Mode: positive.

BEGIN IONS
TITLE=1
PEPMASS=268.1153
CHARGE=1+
268.1154 240 C11H19NNaO5+ precursor
208.0943 63 C9H15NNaO3+ loss of C2H4O2
198.9957 21
194.0788 52 C8H13NNaO3+ loss of C3H6O2
187.1163 106
186.1127 999 C9H16NO3+ loss of C2H3NaO2
173.1006 54
172.0970 716 C8H14NO3+ loss of C3H5NaO2
158.9642 142
132.9875 51
101.0598 647 C5H9O2+
98.9842 93
90.9767 510
87.0442 500 C4H7O2+
73.0287 56 C3H5O2+
END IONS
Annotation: Ion formula probably C11H19NNaO5+. This ion alone may not settle the call. Retention time: 6.7 min.

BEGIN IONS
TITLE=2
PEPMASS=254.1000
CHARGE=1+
254.0997 128 C10H17NNaO5+ precursor
194.0791 45 C8H13NNaO3+ loss of C2H4O2
186.1128 31
173.1008 96
172.0970 999 C8H14NO3+ loss of C2H3NaO2
101.0598 21
88.0476 26
87.0442 628 C4H7O2+
86.0602 32
END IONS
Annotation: [M+Na]+ of C10H17NO5; best candidate, uncertain: 2-[acetyl(2-acetyloxyethyl)amino]ethyl acetate, CC(=O)OCCN(CCOC(C)=O)C(C)=O. Retention time: 6.6 min.
Possible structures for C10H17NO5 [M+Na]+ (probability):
2-[acetyl(2-acetyloxyethyl)amino]ethyl acetate, CC(=O)OCCN(CCOC(C)=O)C(C)=O: 65%
not listed: 35%

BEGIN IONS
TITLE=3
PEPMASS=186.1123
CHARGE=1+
186.1129 344 C9H16NO3+ precursor
161.9698 22
144.9823 22
132.9669 48
126.0917 35
121.9665 131
119.9752 66
118.9674 44
117.9800 105
116.9722 77
116.9517 49
115.9642 58
114.9564 82
102.0631 61
101.0598 999 C5H9O2+ loss of C4H7NO
88.0216 33
87.0442 255 C4H7O2+ loss of C5H9NO
86.0601 45 C4H8NO+
60.0450 56 C2H6NO+
57.0341 46 C3H5O+
END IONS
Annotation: Ion formula probably C9H16NO3+. Retention time: 6.6 min.

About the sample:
Source: Homo sapiens
Acquired on: Q Exactive
Sample metadata: extract: ethanol-water (9:1); time: day 5; method: C18 reverse phase, positive ESI, Q Exactive; material: arm skin swab
MassIVE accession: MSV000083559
